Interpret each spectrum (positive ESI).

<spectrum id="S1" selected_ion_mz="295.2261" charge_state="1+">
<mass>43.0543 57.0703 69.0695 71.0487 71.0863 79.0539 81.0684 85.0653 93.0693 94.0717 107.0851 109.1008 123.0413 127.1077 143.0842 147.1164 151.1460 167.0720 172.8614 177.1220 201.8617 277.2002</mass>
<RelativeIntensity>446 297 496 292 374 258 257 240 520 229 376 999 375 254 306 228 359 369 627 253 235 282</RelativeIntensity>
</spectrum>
Fragments with one fitting formula: 147.1164 C11H15+, 109.1008 C8H13+, 107.0851 C8H11+, 93.0693 C7H9+, 85.0653 C5H9O+, 79.0539 C6H7+, 71.0487 C4H7O+, 69.0695 C5H9+, 57.0703 C4H9+, 43.0543 C3H7+. No confident formula. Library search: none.

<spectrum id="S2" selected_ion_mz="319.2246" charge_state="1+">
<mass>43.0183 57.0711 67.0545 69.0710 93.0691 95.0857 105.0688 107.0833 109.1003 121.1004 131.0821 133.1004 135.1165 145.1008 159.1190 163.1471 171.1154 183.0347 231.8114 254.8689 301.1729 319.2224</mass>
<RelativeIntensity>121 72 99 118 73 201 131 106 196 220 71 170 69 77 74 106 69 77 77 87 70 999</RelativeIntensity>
<ion>"C2H3O+" "" "C5H7+" "" "C7H9+" "C7H11+" "C8H9+" "" "C8H13+" "C9H13+" "" "C10H13+" "C10H15+" "C11H13+" "" "C12H19+" "C13H15+" "" "" "" "" "C18H32NaO3+ (precursor)"</ion>
</spectrum>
Ion formula probably C18H32NaO3+.

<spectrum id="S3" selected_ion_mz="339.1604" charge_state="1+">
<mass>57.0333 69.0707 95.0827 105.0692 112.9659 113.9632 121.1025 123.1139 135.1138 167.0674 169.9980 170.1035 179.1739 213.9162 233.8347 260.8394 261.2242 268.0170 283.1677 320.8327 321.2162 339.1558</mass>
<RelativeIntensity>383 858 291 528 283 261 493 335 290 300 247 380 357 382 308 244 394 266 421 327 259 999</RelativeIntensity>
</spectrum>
Fragments with one fitting formula: 105.0692 C8H9+, 57.0333 C3H5O+. No confident formula. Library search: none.

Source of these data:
Organism or sample type: Homo sapiens
Acquired on: 6545 Q-TOF LC/MS
Study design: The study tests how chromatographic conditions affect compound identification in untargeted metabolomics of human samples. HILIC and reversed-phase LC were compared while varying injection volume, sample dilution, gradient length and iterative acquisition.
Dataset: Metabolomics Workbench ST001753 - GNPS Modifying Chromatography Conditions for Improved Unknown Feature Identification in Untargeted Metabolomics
Tags: GNPS
